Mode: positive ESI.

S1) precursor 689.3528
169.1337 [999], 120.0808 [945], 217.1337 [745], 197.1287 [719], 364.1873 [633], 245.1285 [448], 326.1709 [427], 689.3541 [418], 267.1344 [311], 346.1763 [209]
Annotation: Tentatively CC(C)C(NC(=O)C1CCCN1)C(=O)NC(CCC(=O)O)C(=O)N1CCCC1C(=O)NC(Cc1ccccc1)C(=O)NC(C(=O)O)C(C)O or a related isomer (C33H48N6O10, [M+H]+). (p = 0.52). Elutes at 2.4 min.
Structure candidates for C33H48N6O10 [M+H]+, most likely first: CC(C)C(NC(=O)C1CCCN1)C(=O)NC(CCC(=O)O)C(=O)N1CCCC1C(=O)NC(Cc1ccccc1)C(=O)NC(C(=O)O)C(C)O, p=0.33; not listed, p=0.67
Fragment ions: 120.0808 C8H10N+; 169.1337 C9H17N2O+; 197.1287 C10H17N2O2+; 217.1337 C13H17N2O+; 245.1285 C14H17N2O2+; 267.1344 C13H19N2O4+; 326.1709 C15H24N3O5+; 346.1763 C18H24N3O4+; 364.1873 C18H26N3O5+; 689.3541 precursor

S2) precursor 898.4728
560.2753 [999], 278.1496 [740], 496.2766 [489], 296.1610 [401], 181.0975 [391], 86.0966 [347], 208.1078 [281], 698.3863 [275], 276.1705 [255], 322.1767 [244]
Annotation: Low-mass fragments fit 86.0966 C5H12N+. Elutes at 2.4 min.

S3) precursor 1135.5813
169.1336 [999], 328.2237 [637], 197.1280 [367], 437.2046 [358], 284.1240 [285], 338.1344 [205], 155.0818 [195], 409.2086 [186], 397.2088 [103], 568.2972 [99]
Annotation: Low-mass fragments fit 169.1336 C9H17N2O+, 155.0818 C7H11N2O2+. Elutes at 2.5 min.

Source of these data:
Listed for the study as a whole: Pseudomonas, Bacillus
Mass spectrometer: Q Exactive
Sample: time: 96 hours; medium: LB
Study: Pseud Bac timecourse
Accession: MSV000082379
